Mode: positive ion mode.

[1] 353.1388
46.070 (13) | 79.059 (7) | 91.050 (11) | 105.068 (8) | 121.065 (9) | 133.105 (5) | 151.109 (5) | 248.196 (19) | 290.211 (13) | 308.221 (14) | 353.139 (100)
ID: Tentative composition C19H22NaO5+. This ion alone may not settle the call. Retention time: 4.7 min.

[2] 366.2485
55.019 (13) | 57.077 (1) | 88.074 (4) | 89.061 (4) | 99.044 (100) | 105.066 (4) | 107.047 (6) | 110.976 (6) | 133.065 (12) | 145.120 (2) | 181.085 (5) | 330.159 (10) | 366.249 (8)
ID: [M+NH4]+ of C17H32O7; best candidate, uncertain: C=CC(=O)OCCOCCOCCOCCOCCOCCCC. Class: Carboxylic acids and derivatives. (p = 0.61). Retention time: 4.9 min.
Ranked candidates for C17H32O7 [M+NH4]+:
  C=CC(=O)OCCOCCOCCOCCOCCOCCCC, p=0.61
  other, p=0.39
Peak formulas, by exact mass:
  m/z 366.249 C17H36NO7+ precursor
  m/z 181.085 C10H13O3+
  m/z 133.065 C9H9O+
  m/z 99.044 C5H7O2+
  m/z 55.019 C3H3O+

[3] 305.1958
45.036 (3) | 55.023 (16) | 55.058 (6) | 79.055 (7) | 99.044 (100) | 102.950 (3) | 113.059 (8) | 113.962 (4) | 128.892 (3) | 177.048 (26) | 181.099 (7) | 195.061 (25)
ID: Tentative composition C15H29O6+. This scan alone may not settle the call. (p = 0.87). Retention time: 4.9 min.
Peak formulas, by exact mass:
  m/z 113.059 C6H9O2+
  m/z 99.044 C5H7O2+
  m/z 79.055 C6H7+

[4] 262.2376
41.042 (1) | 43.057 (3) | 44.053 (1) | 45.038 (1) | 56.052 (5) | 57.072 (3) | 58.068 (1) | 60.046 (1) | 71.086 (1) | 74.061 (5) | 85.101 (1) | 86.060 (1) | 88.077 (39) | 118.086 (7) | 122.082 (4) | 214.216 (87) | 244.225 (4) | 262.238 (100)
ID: Likely formula C14H31NO3 ([M+H]+, ion C14H32NO3+). (p = 0.80). Retention time: 5.0 min.
Ranked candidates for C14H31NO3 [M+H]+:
  N,N-bis(2-hydroxyethyl)decan-1-amine oxide, CCCCCCCCCC[N+]([O-])(CCO)CCO, p=0.35
  other, p=0.65
Peak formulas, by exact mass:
  m/z 262.238 C14H32NO3+ precursor
  m/z 244.225 C14H30NO2+ loss of H2O
  m/z 214.216 C13H28NO+ loss of CH4O2
  m/z 122.082 C4H12NO3+
  m/z 118.086 C5H12NO2+
  m/z 88.077 C4H10NO+
  m/z 74.061 C3H8NO+

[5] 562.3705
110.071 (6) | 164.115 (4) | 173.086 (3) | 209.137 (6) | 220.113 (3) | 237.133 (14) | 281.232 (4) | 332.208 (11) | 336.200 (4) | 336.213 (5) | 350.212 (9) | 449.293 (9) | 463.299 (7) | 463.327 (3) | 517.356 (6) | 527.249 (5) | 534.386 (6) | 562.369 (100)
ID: Likely formula C28H47N7O5 ([M+H]+, ion C28H48N7O5+). Class: Carboxylic acids and derivatives. (p = 0.73). Retention time: 4.8 min.
Peak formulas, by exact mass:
  m/z 562.369 C28H48N7O5+ precursor
  m/z 463.327 C25H43N4O4+ loss of C3H5N3O
  m/z 463.299 C23H39N6O4+ loss of C5H9NO
  m/z 449.293 C27H37N4O2+
  m/z 350.212 C12H28N7O5+
  m/z 336.213 C15H26N7O2+
  m/z 332.208 C17H26N5O2+
  m/z 220.113 C16H14N+
  m/z 110.071 C5H8N3+

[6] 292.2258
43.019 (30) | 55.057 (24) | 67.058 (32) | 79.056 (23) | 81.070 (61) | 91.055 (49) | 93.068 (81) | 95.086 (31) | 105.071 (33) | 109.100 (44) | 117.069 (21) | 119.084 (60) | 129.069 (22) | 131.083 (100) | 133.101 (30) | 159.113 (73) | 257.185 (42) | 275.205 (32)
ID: Tentative composition C18H30NO2+. Retention time: 4.6 min.

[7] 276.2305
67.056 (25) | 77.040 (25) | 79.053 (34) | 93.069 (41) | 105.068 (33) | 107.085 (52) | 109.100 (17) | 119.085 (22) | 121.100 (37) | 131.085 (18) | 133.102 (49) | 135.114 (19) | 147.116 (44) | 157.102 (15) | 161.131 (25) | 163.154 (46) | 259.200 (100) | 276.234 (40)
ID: Tentative composition C18H30NO+. (p = 0.61). Retention time: 4.7 min.
Peak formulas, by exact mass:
  m/z 276.234 C18H30NO+ precursor
  m/z 147.116 C11H15+
  m/z 133.102 C10H13+
  m/z 131.085 C10H11+
  m/z 121.100 C9H13+
  m/z 119.085 C9H11+
  m/z 109.100 C8H13+
  m/z 107.085 C8H11+
  m/z 93.069 C7H9+
  m/z 79.053 C6H7+
  m/z 67.056 C5H7+

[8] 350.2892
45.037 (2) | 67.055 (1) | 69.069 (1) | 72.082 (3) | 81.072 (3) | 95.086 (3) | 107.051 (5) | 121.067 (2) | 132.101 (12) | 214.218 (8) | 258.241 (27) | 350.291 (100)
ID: Tentative composition C18H40NO5+. (p = 0.58). Retention time: 5.0 min.
Ranked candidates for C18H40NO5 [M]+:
  CCCCCCCCCC[N+](CCO)(CC(O)CO)CC(O)CO (in silico), p=0.15
  other, p=0.85
Peak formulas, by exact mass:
  m/z 350.291 C18H40NO5+ precursor
  m/z 258.241 C15H32NO2+ loss of C3H8O3
  m/z 214.218 C13H28NO+
  m/z 132.101 C6H14NO2+
  m/z 107.051 C7H7O+
  m/z 95.086 C7H11+
  m/z 72.082 C4H10N+
  m/z 69.069 C5H9+

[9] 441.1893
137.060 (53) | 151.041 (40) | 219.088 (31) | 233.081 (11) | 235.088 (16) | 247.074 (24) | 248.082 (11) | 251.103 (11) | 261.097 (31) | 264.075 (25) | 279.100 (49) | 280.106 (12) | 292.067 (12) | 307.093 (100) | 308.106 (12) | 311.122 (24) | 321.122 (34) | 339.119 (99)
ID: Ion formula C25H29O7+; adduct and structure open. This scan alone may not settle the call. Retention time: 4.9 min.

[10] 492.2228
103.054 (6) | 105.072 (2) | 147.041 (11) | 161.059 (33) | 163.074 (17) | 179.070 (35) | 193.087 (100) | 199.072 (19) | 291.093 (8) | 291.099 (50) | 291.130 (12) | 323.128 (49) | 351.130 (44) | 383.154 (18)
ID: Ion formula C25H34NO9+; adduct and structure open. This scan alone may not settle the call. (p = 0.98). Retention time: 5.0 min.
Peak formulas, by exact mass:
  m/z 193.087 C11H13O3+
  m/z 179.070 C10H11O3+
  m/z 161.059 C10H9O2+
  m/z 103.054 C8H7+

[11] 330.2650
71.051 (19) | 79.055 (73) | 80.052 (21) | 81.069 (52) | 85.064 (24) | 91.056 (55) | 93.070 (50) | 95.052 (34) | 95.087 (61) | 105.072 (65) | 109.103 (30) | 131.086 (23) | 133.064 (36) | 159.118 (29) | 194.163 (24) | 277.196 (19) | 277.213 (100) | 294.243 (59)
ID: Tentative composition C18H36NO4+. (p = 0.86). Retention time: 5.1 min.
Peak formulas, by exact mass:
  m/z 294.243 C18H32NO2+ loss of 2 H2O
  m/z 159.118 C12H15+
  m/z 133.064 C9H9O+
  m/z 131.086 C10H11+
  m/z 109.103 C8H13+
  m/z 95.087 C7H11+
  m/z 93.070 C7H9+
  m/z 91.056 C7H7+
  m/z 85.064 C5H9O+
  m/z 81.069 C6H9+
  m/z 79.055 C6H7+

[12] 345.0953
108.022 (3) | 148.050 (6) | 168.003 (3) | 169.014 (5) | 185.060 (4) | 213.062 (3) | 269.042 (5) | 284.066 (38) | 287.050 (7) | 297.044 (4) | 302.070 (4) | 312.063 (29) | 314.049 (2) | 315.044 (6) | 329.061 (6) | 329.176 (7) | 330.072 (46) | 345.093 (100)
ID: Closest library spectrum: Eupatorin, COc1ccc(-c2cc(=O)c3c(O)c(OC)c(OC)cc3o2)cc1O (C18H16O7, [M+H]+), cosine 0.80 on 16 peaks; too weak to name it. Formula candidates: C16H18NaO7+, score 0.24. Retention time: 4.6 min.

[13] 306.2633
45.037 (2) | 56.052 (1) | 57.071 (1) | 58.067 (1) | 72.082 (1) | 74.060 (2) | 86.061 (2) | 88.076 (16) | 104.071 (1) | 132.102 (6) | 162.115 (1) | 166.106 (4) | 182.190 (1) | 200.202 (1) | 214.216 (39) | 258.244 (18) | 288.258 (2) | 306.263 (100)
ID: Tentative composition C16H36NO4+. (p = 0.89). Retention time: 5.0 min.
Ranked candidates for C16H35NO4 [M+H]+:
  3-[decyl(2,3-dihydroxypropyl)amino]propane-1,2-diol, CCCCCCCCCCN(CC(O)CO)CC(O)CO, p=0.09
  CCCCCCCCCC[N+]([O-])(CCO)CCOCCO (in silico), p=0.06
  other, p=0.85
Peak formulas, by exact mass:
  m/z 306.263 C16H36NO4+ precursor
  m/z 258.244 C15H32NO2+ loss of CH4O2
  m/z 214.216 C13H28NO+ loss of C3H8O3
  m/z 166.106 C6H16NO4+
  m/z 132.102 C6H14NO2+
  m/z 88.076 C4H10NO+
  m/z 86.061 C4H8NO+
  m/z 74.060 C3H8NO+

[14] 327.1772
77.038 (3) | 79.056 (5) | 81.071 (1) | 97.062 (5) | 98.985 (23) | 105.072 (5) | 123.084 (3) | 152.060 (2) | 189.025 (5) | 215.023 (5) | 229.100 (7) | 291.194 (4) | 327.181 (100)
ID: Tentative composition C15H28NaO6+. This ion alone may not settle the call. Retention time: 4.9 min.

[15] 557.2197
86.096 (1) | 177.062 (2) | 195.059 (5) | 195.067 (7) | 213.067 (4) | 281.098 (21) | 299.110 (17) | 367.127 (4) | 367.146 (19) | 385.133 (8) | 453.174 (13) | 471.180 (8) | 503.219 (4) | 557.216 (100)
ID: Likely CC(O)CC(=O)OC(C)CC(=O)OC(C)CC(=O)OC(C)CC(=O)OC(C)CC(=O)OC(C)CC(=O)O (C24H38O13, [M+Na]+). This scan alone may not settle the call. (p = 0.73). Retention time: 4.6 min.
Ranked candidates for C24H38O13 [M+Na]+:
  CC(O)CC(=O)OC(C)CC(=O)OC(C)CC(=O)OC(C)CC(=O)OC(C)CC(=O)OC(C)CC(=O)O, p=0.73
  other, p=0.27
Peak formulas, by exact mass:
  m/z 557.216 C24H38NaO13+ precursor
  m/z 471.180 C20H32NaO11+ loss of C4H6O2
  m/z 367.127 C14H23O11+
  m/z 195.067 C10H11O4+

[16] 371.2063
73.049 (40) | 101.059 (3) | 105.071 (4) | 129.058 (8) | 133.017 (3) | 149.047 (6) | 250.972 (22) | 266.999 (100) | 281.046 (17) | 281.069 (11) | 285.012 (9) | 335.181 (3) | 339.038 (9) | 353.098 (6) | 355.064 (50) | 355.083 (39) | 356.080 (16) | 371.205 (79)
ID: Reads as siloxane background ion. This scan alone may not settle the call. (p = 0.93). Retention time: 4.9 min.

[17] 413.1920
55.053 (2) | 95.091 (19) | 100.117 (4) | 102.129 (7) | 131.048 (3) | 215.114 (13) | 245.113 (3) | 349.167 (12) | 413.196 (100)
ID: Tentative composition C22H30NaO6+. This ion alone may not settle the call. Retention time: 5.0 min.

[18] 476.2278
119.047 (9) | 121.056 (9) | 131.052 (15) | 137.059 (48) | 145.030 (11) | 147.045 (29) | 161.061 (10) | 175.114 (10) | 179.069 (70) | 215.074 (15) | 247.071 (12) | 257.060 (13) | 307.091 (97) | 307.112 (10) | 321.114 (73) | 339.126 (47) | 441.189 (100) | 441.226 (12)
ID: Neutral losses: H2O + NH3 to 441.189. Retention time: 5.0 min.

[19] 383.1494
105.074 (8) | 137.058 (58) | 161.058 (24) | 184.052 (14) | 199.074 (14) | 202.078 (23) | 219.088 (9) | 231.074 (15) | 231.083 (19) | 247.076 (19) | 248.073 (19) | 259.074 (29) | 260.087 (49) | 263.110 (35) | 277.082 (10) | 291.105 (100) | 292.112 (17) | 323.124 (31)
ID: Ion formula C22H23O6+; adduct and structure open. This scan alone may not settle the call. Some main peaks are unassigned, so the spectrum may be mixed. Retention time: 4.9 min.

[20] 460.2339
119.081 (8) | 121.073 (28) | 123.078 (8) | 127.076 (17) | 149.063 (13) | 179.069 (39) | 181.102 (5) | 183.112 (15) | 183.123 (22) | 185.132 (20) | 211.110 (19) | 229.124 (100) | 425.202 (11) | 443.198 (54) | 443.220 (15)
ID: Tentative composition C25H34NO7+. (p = 0.51). Retention time: 4.6 min.
Peak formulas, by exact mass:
  m/z 229.124 C15H17O2+
  m/z 211.110 C15H15O+
  m/z 185.132 C14H17+
  m/z 181.102 C14H13+
  m/z 179.069 C10H11O3+
  m/z 127.076 C7H11O2+

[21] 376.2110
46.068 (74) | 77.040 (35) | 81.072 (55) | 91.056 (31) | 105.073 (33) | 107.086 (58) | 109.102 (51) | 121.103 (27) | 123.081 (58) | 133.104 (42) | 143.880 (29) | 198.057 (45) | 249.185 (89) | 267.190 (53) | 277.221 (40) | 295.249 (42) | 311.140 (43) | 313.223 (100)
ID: Fragments with one fitting formula: 109.102 C8H13+, 107.086 C8H11+. Retention time: 4.9 min.

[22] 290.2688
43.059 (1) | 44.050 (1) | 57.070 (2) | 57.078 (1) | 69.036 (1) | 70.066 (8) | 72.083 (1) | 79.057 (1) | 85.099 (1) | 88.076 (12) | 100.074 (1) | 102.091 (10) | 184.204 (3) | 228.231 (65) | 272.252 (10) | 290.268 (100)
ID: Likely formula C16H35NO3 ([M+H]+, ion C16H36NO3+). (p = 0.79). Retention time: 4.8 min.
Ranked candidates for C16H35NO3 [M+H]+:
  N,N-bis(2-hydroxyethyl)dodecan-1-amine oxide, CCCCCCCCCCCC[N+]([O-])(CCO)CCO, p=0.23
  2-[decyl-[2-(2-hydroxyethoxy)ethyl]amino]ethanol, CCCCCCCCCCN(CCO)CCOCCO, p=0.21
  1-[bis(2-hydroxyethyl)amino]dodecan-2-ol, CCCCCCCCCCC(O)CN(CCO)CCO, p=0.05
  other, p=0.51
Peak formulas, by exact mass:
  m/z 290.268 C16H36NO3+ precursor
  m/z 228.231 C14H30NO+ loss of C2H6O2
  m/z 102.091 C5H12NO+
  m/z 88.076 C4H10NO+
  m/z 70.066 C4H8N+

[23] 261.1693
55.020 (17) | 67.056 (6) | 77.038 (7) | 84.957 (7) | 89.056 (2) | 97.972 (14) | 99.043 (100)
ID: [M+H]+ of C13H24O5; best candidate, uncertain: 2-[2-(2-butoxyethoxy)ethoxy]ethyl prop-2-enoate, C=CC(=O)OCCOCCOCCOCCCC. (p = 0.63). Retention time: 4.9 min.
Ranked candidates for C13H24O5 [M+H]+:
  2-[2-(2-butoxyethoxy)ethoxy]ethyl prop-2-enoate, C=CC(=O)OCCOCCOCCOCCCC, p=0.63
  other, p=0.37
Peak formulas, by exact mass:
  m/z 99.043 C5H7O2+
  m/z 77.038 C6H5+
  m/z 67.056 C5H7+

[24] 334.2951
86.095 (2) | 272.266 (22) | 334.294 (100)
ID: Ion formula C18H40NO4+; adduct and structure open. This scan alone may not settle the call. Retention time: 4.8 min.

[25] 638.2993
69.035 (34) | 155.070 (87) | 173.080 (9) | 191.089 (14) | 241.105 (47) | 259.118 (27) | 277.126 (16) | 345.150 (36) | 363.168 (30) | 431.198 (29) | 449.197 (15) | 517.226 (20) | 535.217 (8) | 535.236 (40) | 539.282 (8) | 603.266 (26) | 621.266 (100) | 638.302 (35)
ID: Ion formula C28H48NO15+; adduct and structure open. This scan alone may not settle the call. (p = 0.93). Retention time: 5.0 min.
Peak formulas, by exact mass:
  m/z 638.302 C28H48NO15+ precursor
  m/z 603.266 C28H43O14+ loss of H2O + NH3
  m/z 535.236 C24H39O13+
  m/z 535.217 C27H35O11+
  m/z 517.226 C24H37O12+
  m/z 363.168 C16H27O9+
  m/z 345.150 C23H21O3+
  m/z 277.126 C12H21O7+
  m/z 259.118 C12H19O6+
  m/z 241.105 C12H17O5+
  m/z 173.080 C8H13O4+
  m/z 155.070 C8H11O3+
  m/z 69.035 C4H5O+

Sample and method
Source given for the study: unidentified soil organisms
MS platform: TripleTOF 5600
Material: soil
Method: positive mode, TripleTOF 5600
Title: Nitrogen deposition soil samples
